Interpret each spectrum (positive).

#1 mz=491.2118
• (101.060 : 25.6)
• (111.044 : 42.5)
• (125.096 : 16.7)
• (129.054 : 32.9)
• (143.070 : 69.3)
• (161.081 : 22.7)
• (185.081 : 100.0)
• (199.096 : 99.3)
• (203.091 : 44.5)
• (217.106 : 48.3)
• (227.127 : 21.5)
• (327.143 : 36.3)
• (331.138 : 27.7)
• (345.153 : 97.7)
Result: Probably not a sample metabolite as such: magnesium adduct ion, MgC16H39N2O11S+. tR 256 s.

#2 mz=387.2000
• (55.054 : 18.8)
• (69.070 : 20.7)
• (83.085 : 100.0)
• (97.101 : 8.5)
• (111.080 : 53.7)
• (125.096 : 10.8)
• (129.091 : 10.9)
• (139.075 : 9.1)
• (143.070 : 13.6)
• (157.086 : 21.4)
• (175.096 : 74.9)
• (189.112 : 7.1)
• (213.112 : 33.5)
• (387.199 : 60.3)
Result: Tentative composition C19H31O8+. tR 256 s.
Assigned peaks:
  m/z 387.199 precursor
  m/z 213.112 C11H17O4+
  m/z 189.112 C9H17O4+
  m/z 175.096 C8H15O4+
  m/z 157.086 C8H13O3+
  m/z 143.070 C7H11O3+
  m/z 139.075 C8H11O2+
  m/z 129.091 C7H13O2+
  m/z 125.096 C8H13O+
  m/z 111.080 C7H11O+
  m/z 97.101 C7H13+
  m/z 83.085 C6H11+
  m/z 69.070 C5H9+
  m/z 55.054 C4H7+

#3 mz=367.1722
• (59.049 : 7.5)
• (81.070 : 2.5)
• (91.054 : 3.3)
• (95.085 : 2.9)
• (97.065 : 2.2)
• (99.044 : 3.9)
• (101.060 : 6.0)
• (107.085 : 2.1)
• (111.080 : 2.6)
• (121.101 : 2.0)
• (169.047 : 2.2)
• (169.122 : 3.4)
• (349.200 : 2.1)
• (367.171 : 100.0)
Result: Tentative composition C17H28NaO7+. Another ion of the same compound would help confirm this. tR 256 s.
Assigned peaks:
  m/z 367.171 precursor
  m/z 169.122 C10H17O2+
  m/z 169.047 C6H10NaO4+
  m/z 121.101 C9H13+
  m/z 111.080 C7H11O+
  m/z 107.085 C8H11+
  m/z 101.060 C5H9O2+
  m/z 99.044 C5H7O2+
  m/z 97.065 C6H9O+
  m/z 95.085 C7H11+
  m/z 91.054 C7H7+
  m/z 81.070 C6H9+
  m/z 59.049 C3H7O+

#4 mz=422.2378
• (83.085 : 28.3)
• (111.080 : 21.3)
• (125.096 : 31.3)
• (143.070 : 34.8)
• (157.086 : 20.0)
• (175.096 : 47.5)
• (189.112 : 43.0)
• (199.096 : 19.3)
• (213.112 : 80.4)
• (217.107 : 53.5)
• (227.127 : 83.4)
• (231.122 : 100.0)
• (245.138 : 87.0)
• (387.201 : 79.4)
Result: Tentative composition C19H36NO9+. tR 257 s.
Assigned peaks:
  m/z 387.201 C19H31O8+
  m/z 245.138 C12H21O5+
  m/z 231.122 C11H19O5+
  m/z 227.127 C12H19O4+
  m/z 217.107 C10H17O5+
  m/z 213.112 C11H17O4+
  m/z 199.096 C10H15O4+
  m/z 189.112 C9H17O4+
  m/z 175.096 C8H15O4+
  m/z 157.086 C8H13O3+
  m/z 143.070 C7H11O3+
  m/z 125.096 C8H13O+
  m/z 111.080 C7H11O+
  m/z 83.085 C6H11+

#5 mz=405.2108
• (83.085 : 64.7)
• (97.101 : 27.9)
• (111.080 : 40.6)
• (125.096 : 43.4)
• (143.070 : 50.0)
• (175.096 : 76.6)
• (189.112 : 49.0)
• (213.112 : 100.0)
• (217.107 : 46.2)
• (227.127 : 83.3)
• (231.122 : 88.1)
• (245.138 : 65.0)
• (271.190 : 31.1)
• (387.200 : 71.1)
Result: Tentative composition C19H33O9+. tR 257 s.
Assigned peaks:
  m/z 387.200 C19H31O8+
  m/z 271.190 C15H27O4+
  m/z 245.138 C12H21O5+
  m/z 231.122 C11H19O5+
  m/z 227.127 C12H19O4+
  m/z 217.107 C10H17O5+
  m/z 213.112 C11H17O4+
  m/z 189.112 C9H17O4+
  m/z 175.096 C8H15O4+
  m/z 143.070 C7H11O3+
  m/z 125.096 C8H13O+
  m/z 111.080 C7H11O+
  m/z 97.101 C7H13+
  m/z 83.085 C6H11+

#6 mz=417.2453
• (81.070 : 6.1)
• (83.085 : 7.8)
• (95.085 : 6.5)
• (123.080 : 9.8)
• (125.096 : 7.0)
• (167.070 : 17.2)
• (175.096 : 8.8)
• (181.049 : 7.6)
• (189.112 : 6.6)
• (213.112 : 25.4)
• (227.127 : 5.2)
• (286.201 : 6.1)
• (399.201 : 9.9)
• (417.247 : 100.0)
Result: Tentative composition C17H33N6O6+. The call may need more than this one scan. tR 258 s.
Assigned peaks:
  m/z 417.247 precursor
  m/z 227.127 C12H19O4+
  m/z 213.112 C11H17O4+
  m/z 189.112 C9H17O4+
  m/z 181.049 C9H9O4+
  m/z 175.096 C8H15O4+
  m/z 167.070 C9H11O3+
  m/z 125.096 C8H13O+
  m/z 123.080 C8H11O+
  m/z 95.085 C7H11+
  m/z 83.085 C6H11+
  m/z 81.070 C6H9+

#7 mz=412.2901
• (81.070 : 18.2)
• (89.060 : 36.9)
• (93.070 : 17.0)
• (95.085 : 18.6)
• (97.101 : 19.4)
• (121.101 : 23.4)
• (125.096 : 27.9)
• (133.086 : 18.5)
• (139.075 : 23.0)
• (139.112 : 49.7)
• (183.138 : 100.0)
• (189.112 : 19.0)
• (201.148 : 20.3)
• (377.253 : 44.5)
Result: Likely formula C19H38O8 ([M+NH4]+, ion C19H42NO8+). tR 258 s.
Assigned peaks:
  m/z 377.253 C19H37O7+
  m/z 201.148 C11H21O3+
  m/z 189.112 C9H17O4+
  m/z 183.138 C11H19O2+
  m/z 139.112 C9H15O+
  m/z 139.075 C8H11O2+
  m/z 133.086 C6H13O3+
  m/z 125.096 C8H13O+
  m/z 121.101 C9H13+
  m/z 97.101 C7H13+
  m/z 95.085 C7H11+
  m/z 93.070 C7H9+
  m/z 89.060 C4H9O2+
  m/z 81.070 C6H9+

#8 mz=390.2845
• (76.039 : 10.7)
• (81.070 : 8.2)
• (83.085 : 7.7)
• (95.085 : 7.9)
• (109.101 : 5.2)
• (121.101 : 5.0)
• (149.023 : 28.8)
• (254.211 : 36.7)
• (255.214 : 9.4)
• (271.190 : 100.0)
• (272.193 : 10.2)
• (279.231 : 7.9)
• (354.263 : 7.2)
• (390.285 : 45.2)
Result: Tentative composition C20H40NO6+. A better scan would help confirm this. tR 259 s.
Assigned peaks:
  m/z 390.285 precursor
  m/z 354.263 C20H36NO4+
  m/z 279.231 C18H31O2+
  m/z 271.190 C15H27O4+
  m/z 254.211 C15H28NO2+
  m/z 149.023 C8H5O3+
  m/z 121.101 C9H13+
  m/z 109.101 C8H13+
  m/z 95.085 C7H11+
  m/z 83.085 C6H11+
  m/z 81.070 C6H9+
  m/z 76.039 C2H6NO2+

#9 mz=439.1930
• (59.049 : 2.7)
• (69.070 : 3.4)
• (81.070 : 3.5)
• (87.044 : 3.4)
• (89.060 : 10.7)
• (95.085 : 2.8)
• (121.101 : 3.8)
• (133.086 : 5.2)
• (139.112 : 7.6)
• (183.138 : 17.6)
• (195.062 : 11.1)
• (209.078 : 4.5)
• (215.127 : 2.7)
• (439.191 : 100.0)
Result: Likely formula C20H32O9 ([M+Na]+, ion C20H32NaO9+). A better scan would help confirm this. tR 259 s.
Assigned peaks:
  m/z 439.191 precursor
  m/z 215.127 C11H19O4+
  m/z 209.078 C9H14NaO4+
  m/z 195.062 C8H12NaO4+
  m/z 183.138 C11H19O2+
  m/z 139.112 C9H15O+
  m/z 133.086 C6H13O3+
  m/z 121.101 C9H13+
  m/z 95.085 C7H11+
  m/z 89.060 C4H9O2+
  m/z 87.044 C4H7O2+
  m/z 81.070 C6H9+
  m/z 69.070 C5H9+
  m/z 59.049 C3H7O+

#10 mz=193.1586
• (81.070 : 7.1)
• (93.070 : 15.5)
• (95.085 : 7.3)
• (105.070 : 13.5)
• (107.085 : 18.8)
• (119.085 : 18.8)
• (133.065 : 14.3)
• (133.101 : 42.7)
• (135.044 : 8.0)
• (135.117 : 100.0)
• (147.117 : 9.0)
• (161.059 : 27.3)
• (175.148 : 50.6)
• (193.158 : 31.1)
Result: Likely formula C13H20O ([M+H]+, ion C13H21O+). tR 260 s.
Assigned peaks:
  m/z 193.158 precursor
  m/z 175.148 C13H19+
  m/z 147.117 C11H15+
  m/z 135.117 C10H15+
  m/z 133.101 C10H13+
  m/z 119.085 C9H11+
  m/z 107.085 C8H11+
  m/z 105.070 C8H9+
  m/z 95.085 C7H11+
  m/z 93.070 C7H9+
  m/z 81.070 C6H9+
Candidates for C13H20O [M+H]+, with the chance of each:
  Ionone, CC(=O)C=CC1C(C)=CCCC1(C)C (0.05)
  1-(3-methyl-6-prop-1-en-2-ylcyclohex-2-en-1-yl)propan-2-one, C=C(C)C1CCC(C)=CC1CC(C)=O (0.05)
  pseudoionone, CC(=O)C=CC=C(C)CCC=C(C)C (0.04)
  other (0.86)

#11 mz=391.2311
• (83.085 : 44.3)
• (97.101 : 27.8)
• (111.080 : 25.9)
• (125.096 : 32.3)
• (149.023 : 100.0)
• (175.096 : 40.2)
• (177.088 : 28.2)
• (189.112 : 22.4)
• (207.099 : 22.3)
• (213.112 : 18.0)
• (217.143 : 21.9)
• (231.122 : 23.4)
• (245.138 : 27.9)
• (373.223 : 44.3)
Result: Tentative composition C19H35O8+. tR 262 s.
Assigned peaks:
  m/z 373.223 C19H33O7+
  m/z 245.138 C12H21O5+
  m/z 231.122 C11H19O5+
  m/z 217.143 C11H21O4+
  m/z 213.112 C11H17O4+
  m/z 189.112 C9H17O4+
  m/z 175.096 C8H15O4+
  m/z 149.023 C8H5O3+
  m/z 125.096 C8H13O+
  m/z 111.080 C7H11O+
  m/z 97.101 C7H13+
  m/z 83.085 C6H11+

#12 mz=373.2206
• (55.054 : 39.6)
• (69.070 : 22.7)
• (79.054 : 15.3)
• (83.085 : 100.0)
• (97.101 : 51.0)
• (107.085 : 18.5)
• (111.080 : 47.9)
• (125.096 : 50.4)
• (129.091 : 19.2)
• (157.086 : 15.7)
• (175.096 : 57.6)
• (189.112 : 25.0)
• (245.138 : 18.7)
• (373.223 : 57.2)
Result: Tentative composition C19H33O7+. tR 262 s.
Assigned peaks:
  m/z 373.223 precursor
  m/z 245.138 C12H21O5+
  m/z 189.112 C9H17O4+
  m/z 175.096 C8H15O4+
  m/z 157.086 C8H13O3+
  m/z 129.091 C7H13O2+
  m/z 125.096 C8H13O+
  m/z 111.080 C7H11O+
  m/z 107.085 C8H11+
  m/z 97.101 C7H13+
  m/z 83.085 C6H11+
  m/z 79.054 C6H7+
  m/z 69.070 C5H9+
  m/z 55.054 C4H7+

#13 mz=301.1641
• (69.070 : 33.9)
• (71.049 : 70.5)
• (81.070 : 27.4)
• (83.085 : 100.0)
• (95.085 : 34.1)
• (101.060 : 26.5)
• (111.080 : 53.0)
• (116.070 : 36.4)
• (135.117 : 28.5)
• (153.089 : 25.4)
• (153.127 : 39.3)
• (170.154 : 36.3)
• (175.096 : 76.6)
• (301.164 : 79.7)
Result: Tentative composition C15H25O6+. tR 263 s.
Assigned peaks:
  m/z 301.164 precursor
  m/z 175.096 C8H15O4+
  m/z 153.127 C10H17O+
  m/z 135.117 C10H15+
  m/z 111.080 C7H11O+
  m/z 101.060 C5H9O2+
  m/z 95.085 C7H11+
  m/z 83.085 C6H11+
  m/z 81.070 C6H9+
  m/z 71.049 C4H7O+
  m/z 69.070 C5H9+

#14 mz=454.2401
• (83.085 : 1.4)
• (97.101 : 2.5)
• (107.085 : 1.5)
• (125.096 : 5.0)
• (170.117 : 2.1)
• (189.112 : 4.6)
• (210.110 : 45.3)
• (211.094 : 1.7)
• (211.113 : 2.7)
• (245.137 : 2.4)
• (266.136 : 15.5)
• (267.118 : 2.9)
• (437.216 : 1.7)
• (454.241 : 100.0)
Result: Small ions: 125.096 C8H13O+, 97.101 C7H13+. Formula candidates: C18H36N3O10+, score 0.14. tR 263 s.

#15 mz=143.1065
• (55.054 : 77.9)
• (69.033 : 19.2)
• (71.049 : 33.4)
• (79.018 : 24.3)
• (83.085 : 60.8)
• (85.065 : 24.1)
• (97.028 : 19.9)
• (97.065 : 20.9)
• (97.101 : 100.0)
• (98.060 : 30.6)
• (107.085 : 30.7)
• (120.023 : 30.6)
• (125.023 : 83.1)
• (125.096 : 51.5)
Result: Likely formula C8H14O2 ([M+H]+, ion C8H15O2+). tR 264 s.
Assigned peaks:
  m/z 125.096 C8H13O+
  m/z 107.085 C8H11+
  m/z 97.101 C7H13+
  m/z 97.065 C6H9O+
  m/z 85.065 C5H9O+
  m/z 83.085 C6H11+
  m/z 71.049 C4H7O+
  m/z 69.033 C4H5O+
  m/z 55.054 C4H7+

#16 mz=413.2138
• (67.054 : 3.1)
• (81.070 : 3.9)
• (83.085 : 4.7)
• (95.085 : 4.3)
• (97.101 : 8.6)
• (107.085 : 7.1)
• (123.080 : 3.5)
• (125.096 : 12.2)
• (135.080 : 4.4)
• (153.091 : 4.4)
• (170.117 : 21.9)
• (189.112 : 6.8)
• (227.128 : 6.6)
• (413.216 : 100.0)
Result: Likely formula C19H34O8 ([M+Na]+, ion C19H34NaO8+). A better scan would help confirm this. tR 264 s.
Assigned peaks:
  m/z 413.216 precursor
  m/z 227.128 C12H19O4+
  m/z 189.112 C9H17O4+
  m/z 153.091 C9H13O2+
  m/z 135.080 C9H11O+
  m/z 125.096 C8H13O+
  m/z 123.080 C8H11O+
  m/z 107.085 C8H11+
  m/z 97.101 C7H13+
  m/z 95.085 C7H11+
  m/z 83.085 C6H11+
  m/z 81.070 C6H9+
  m/z 67.054 C5H7+

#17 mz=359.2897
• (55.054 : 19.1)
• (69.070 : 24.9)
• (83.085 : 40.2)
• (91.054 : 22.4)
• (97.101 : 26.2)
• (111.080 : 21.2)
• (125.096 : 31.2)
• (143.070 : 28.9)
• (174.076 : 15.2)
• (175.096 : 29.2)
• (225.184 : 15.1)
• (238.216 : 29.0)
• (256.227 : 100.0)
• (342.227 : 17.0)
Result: Formula candidates: C19H39N2O4+, score 0.62. The first would be C19H38N2O4 as [M+H]+. Assuming C19H39N2O4+: main product ions: 256.227 C15H30NO2+, 238.216 C15H28NO+, 225.184 C14H25O2+, 175.096 C8H15O4+, 174.076 C7H12NO4+, 143.070 C7H11O3+, 125.096 C8H13O+, 111.080 C7H11O+, 97.101 C7H13+, 91.054 C7H7+, 83.085 C6H11+, 69.070 C5H9+, 55.054 C4H7+. tR 264 s.

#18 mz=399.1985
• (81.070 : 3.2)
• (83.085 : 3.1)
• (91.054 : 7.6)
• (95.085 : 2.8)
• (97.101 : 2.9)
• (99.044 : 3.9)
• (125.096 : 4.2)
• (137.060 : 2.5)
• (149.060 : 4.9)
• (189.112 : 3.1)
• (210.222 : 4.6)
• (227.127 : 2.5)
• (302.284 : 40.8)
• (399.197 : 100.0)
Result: Small ions: 125.096 C8H13O+, 99.044 C5H7O2+, 97.101 C7H13+, 95.085 C7H11+, 91.054 C7H7+, 83.085 C6H11+, 81.070 C6H9+. tR 265 s.

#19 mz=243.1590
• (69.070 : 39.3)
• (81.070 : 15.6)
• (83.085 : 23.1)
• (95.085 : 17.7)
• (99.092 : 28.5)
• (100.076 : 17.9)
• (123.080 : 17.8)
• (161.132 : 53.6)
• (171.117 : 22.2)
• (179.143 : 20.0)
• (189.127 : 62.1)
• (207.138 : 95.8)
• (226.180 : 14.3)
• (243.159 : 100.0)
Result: Likely formula C13H22O4 ([M+H]+, ion C13H23O4+). tR 265 s.
Assigned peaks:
  m/z 243.159 precursor
  m/z 207.138 C13H19O2+
  m/z 189.127 C13H17O+
  m/z 179.143 C12H19O+
  m/z 171.117 C13H15+
  m/z 161.132 C12H17+
  m/z 123.080 C8H11O+
  m/z 95.085 C7H11+
  m/z 83.085 C6H11+
  m/z 81.070 C6H9+
  m/z 69.070 C5H9+

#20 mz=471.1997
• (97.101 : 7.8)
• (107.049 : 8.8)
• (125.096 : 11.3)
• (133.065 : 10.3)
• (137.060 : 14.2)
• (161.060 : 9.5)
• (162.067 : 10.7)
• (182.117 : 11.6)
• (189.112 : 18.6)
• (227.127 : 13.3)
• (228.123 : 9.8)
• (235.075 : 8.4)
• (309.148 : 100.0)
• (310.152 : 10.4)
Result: Tentative composition C26H31O8+. tR 265 s.
Assigned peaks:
  m/z 309.148 C20H21O3+
  m/z 235.075 C16H11O2+
  m/z 227.127 C12H19O4+
  m/z 189.112 C9H17O4+
  m/z 162.067 C10H10O2+•
  m/z 161.060 C10H9O2+
  m/z 137.060 C8H9O2+
  m/z 133.065 C9H9O+
  m/z 125.096 C8H13O+
  m/z 107.049 C7H7O+
  m/z 97.101 C7H13+

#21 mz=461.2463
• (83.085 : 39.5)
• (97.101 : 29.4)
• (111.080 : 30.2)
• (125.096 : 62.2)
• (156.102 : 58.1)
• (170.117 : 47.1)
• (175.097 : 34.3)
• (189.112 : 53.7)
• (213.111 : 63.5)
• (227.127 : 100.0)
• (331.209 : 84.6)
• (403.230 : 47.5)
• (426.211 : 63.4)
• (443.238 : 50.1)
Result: Small ions: 170.117 C9H16NO2+, 156.102 C8H14NO2+, 125.096 C8H13O+, 111.080 C7H11O+, 97.101 C7H13+, 83.085 C6H11+. tR 266 s.

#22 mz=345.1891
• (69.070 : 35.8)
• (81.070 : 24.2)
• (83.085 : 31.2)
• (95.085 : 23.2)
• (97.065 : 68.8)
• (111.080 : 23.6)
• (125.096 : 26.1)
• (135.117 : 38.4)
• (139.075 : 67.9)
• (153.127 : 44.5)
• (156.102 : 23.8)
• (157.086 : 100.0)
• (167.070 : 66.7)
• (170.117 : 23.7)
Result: Tentative composition C17H29O7+. tR 266 s.
Assigned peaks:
  m/z 167.070 C9H11O3+
  m/z 157.086 C8H13O3+
  m/z 153.127 C10H17O+
  m/z 139.075 C8H11O2+
  m/z 135.117 C10H15+
  m/z 125.096 C8H13O+
  m/z 111.080 C7H11O+
  m/z 97.065 C6H9O+
  m/z 95.085 C7H11+
  m/z 83.085 C6H11+
  m/z 81.070 C6H9+
  m/z 69.070 C5H9+

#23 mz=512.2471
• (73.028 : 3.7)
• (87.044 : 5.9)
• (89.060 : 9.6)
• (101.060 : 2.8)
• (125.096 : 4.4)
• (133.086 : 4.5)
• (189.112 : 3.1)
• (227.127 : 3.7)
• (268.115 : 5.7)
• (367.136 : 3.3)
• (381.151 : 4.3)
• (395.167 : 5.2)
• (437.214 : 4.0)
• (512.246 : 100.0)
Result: Tentative composition C23H39NNaO10+. Another ion of the same compound would help confirm this. tR 266 s.
Assigned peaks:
  m/z 512.246 precursor
  m/z 437.214 C21H34NaO8+
  m/z 395.167 C18H28NaO8+
  m/z 381.151 C17H26NaO8+
  m/z 367.136 C16H24NaO8+
  m/z 268.115 C11H19NNaO5+
  m/z 227.127 C12H19O4+
  m/z 189.112 C9H17O4+
  m/z 133.086 C6H13O3+
  m/z 125.096 C8H13O+
  m/z 101.060 C5H9O2+
  m/z 89.060 C4H9O2+
  m/z 87.044 C4H7O2+
  m/z 73.028 C3H5O2+

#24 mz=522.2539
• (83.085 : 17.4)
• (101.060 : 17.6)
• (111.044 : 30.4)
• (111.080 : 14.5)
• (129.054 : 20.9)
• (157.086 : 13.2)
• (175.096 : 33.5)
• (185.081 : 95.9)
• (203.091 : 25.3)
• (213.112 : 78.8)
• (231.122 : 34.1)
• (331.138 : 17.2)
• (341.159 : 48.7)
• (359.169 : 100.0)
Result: Tentative composition C23H40NO12+. tR 267 s.
Assigned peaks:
  m/z 359.169 C17H27O8+
  m/z 341.159 C17H25O7+
  m/z 331.138 C15H23O8+
  m/z 231.122 C11H19O5+
  m/z 213.112 C11H17O4+
  m/z 203.091 C9H15O5+
  m/z 185.081 C9H13O4+
  m/z 175.096 C8H15O4+
  m/z 157.086 C8H13O3+
  m/z 129.054 C6H9O3+
  m/z 111.080 C7H11O+
  m/z 111.044 C6H7O2+
  m/z 101.060 C5H9O2+
  m/z 83.085 C6H11+

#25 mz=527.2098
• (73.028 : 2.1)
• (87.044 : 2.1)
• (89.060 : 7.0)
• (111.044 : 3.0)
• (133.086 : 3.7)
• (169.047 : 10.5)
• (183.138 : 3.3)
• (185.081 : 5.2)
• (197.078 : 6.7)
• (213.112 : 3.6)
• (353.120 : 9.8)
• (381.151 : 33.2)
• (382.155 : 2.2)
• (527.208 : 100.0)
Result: Tentative composition C23H36NaO12+. tR 267 s.
Assigned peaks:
  m/z 527.208 precursor
  m/z 381.151 C17H26NaO8+
  m/z 353.120 C15H22NaO8+
  m/z 213.112 C11H17O4+
  m/z 197.078 C8H14NaO4+
  m/z 185.081 C9H13O4+
  m/z 183.138 C11H19O2+
  m/z 169.047 C6H10NaO4+
  m/z 133.086 C6H13O3+
  m/z 111.044 C6H7O2+
  m/z 89.060 C4H9O2+
  m/z 87.044 C4H7O2+
  m/z 73.028 C3H5O2+

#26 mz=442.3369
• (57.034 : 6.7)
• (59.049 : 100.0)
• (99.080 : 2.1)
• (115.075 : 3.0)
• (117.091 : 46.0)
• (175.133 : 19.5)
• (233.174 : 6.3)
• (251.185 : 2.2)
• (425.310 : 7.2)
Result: [M+NH4]+ of C21H44O8, probably PPG (7), CC(O)COC(C)COC(C)COC(C)COC(C)COC(C)COC(C)CO. Class: Organooxygen compounds. tR 268 s.
Assigned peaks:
  m/z 425.310 C21H45O8+
  m/z 233.174 C12H25O4+
  m/z 175.133 C9H19O3+
  m/z 117.091 C6H13O2+
  m/z 59.049 C3H7O+
  m/z 57.034 C3H5O+
Candidates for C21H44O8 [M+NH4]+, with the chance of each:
  PPG (7), CC(O)COC(C)COC(C)COC(C)COC(C)COC(C)COC(C)CO (0.86)
  CC(O)COCC(C)OCC(C)OCC(C)OCC(C)OCC(C)OCC(C)O (0.03)
  other (0.11)

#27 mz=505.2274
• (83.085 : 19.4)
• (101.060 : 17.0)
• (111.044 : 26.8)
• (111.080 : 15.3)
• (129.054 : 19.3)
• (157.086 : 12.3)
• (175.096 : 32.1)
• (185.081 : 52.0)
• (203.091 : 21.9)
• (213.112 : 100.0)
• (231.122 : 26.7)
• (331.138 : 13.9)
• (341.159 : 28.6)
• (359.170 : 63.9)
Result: Tentative composition C23H37O12+. tR 268 s.
Assigned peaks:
  m/z 359.170 C17H27O8+
  m/z 341.159 C17H25O7+
  m/z 331.138 C15H23O8+
  m/z 231.122 C11H19O5+
  m/z 213.112 C11H17O4+
  m/z 203.091 C9H15O5+
  m/z 185.081 C9H13O4+
  m/z 175.096 C8H15O4+
  m/z 157.086 C8H13O3+
  m/z 129.054 C6H9O3+
  m/z 111.080 C7H11O+
  m/z 111.044 C6H7O2+
  m/z 101.060 C5H9O2+
  m/z 83.085 C6H11+

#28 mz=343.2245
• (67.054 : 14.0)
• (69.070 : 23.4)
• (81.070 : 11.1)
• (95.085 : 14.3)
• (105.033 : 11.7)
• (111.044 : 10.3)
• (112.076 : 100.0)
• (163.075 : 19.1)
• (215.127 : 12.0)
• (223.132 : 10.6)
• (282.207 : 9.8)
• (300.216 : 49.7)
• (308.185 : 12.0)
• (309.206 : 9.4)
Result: Small ions: 112.076 C6H10NO+, 111.044 C6H7O2+, 95.085 C7H11+, 81.070 C6H9+, 69.070 C5H9+, 67.054 C5H7+. tR 270 s.

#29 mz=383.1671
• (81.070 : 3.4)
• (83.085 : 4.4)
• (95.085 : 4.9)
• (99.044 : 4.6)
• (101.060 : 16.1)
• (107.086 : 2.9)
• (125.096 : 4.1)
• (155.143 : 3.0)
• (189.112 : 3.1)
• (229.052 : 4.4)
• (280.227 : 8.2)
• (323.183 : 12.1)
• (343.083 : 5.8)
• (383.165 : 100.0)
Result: Small ions: 155.143 C10H19O+, 125.096 C8H13O+, 107.086 C8H11+, 101.060 C5H9O2+, 99.044 C5H7O2+, 95.085 C7H11+, 83.085 C6H11+, 81.070 C6H9+. tR 270 s.

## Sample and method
Source given for the study: built environment
Instrument: Q Exactive
Setting: research building
Extract: 50% ethanol
Material: metal surface swab
Method: C18 positive ESI Q Exactive Plus
Surface location: stair_handrail
Title: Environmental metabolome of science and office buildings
Keywords: built environment
